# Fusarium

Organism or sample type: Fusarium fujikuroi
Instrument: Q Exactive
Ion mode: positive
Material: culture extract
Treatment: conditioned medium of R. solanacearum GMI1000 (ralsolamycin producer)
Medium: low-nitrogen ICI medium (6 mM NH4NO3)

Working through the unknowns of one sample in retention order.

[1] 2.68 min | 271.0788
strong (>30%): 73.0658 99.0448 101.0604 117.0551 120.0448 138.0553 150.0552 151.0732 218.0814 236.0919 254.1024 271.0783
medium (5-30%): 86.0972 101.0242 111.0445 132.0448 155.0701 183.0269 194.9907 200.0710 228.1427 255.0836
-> Low-mass fragments fit 117.0551 C5H9O3+, 111.0445 C6H7O2+, 101.0604 C5H9O2+, 101.0242 C4H5O3+, 99.0448 C5H7O2+, 73.0658 C4H9O+.

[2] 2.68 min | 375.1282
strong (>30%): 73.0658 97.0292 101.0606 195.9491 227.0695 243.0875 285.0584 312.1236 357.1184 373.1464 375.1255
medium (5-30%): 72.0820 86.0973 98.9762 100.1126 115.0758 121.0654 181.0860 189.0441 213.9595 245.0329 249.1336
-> Neutral losses: H2O to 357.1184, C5H8O4 to 243.0875. Low-mass fragments fit 115.0758 C6H11O2+, 101.0606 C5H9O2+, 100.1126 C6H14N+, 97.0292 C5H5O2+, 86.0973 C5H12N+, 73.0658 C4H9O+. Commonly read as 86.0973 (leucine or isoleucine immonium), though other structures fit.

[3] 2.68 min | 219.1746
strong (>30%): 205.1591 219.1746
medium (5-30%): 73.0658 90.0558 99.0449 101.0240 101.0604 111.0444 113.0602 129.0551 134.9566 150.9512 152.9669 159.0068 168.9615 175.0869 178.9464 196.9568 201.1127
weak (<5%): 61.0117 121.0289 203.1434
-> Ion formula probably C15H23O+. A better scan would help confirm this. Much of the strong signal is not assigned to this ion.

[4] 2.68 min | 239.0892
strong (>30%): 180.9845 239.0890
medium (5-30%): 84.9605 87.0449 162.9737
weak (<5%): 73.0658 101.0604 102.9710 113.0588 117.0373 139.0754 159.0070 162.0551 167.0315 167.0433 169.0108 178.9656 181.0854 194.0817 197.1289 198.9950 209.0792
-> Ion formula probably C10H16NaO5+. Another ion of the same compound would help confirm this.

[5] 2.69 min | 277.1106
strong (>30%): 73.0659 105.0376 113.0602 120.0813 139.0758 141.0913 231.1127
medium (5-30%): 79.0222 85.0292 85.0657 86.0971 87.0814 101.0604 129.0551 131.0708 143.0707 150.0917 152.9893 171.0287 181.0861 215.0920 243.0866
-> Low-mass fragments fit 143.0707 C7H11O3+, 131.0708 C6H11O3+, 129.0551 C6H9O3+, 120.0813 C8H10N+, 113.0602 C6H9O2+, 101.0604 C5H9O2+, 87.0814 C5H11O+, 86.0971 C5H12N+, 85.0657 C5H9O+, 85.0292 C4H5O2+, 73.0659 C4H9O+. Commonly read as 120.0813 (phenylalanine immonium), though other structures fit.

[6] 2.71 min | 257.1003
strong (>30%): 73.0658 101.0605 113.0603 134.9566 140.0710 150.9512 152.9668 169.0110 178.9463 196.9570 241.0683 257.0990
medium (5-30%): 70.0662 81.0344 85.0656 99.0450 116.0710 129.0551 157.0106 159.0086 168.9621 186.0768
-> Low-mass fragments fit 129.0551 C6H9O3+, 116.0710 C5H10NO2+, 113.0603 C6H9O2+, 101.0605 C5H9O2+, 99.0450 C5H7O2+, 85.0656 C5H9O+, 81.0344 C5H5O+, 73.0658 C4H9O+, 70.0662 C4H8N+. Commonly read as 70.0662 (proline immonium), though other structures fit.

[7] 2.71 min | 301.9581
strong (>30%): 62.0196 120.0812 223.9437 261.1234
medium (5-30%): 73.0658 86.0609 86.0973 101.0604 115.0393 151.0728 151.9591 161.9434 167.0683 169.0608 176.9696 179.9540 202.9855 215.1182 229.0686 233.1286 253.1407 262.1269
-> Low-mass fragments fit 101.0604 C5H9O2+, 86.0973 C5H12N+, 86.0609 C4H8NO+, 73.0658 C4H9O+. Commonly read as 86.0973 (leucine or isoleucine immonium), though other structures fit.

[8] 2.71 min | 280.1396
strong (>30%): 73.0658 [C4H9O+] 87.0449 [C4H7O2+] 101.0604 [C5H9O2+] 111.0446 [C6H7O2+] 117.0550 [C5H9O3+] 129.0550 [C6H9O3+] 164.0708 [C9H10NO2+] 171.0654 [C8H11O4+] 180.9846 239.0890 245.1020 [C11H17O6+ loss of H2O + NH3]
medium (5-30%): 60.0455 79.0222 105.0377 113.0602 [C6H9O2+] 127.0759 [C7H11O2+] 136.0759 149.0240 [C8H5O3+] 150.0915 [C9H12NO+] 155.0343 162.9736 173.0451
-> Ion formula probably C11H22NO7+. A better scan would help confirm this.
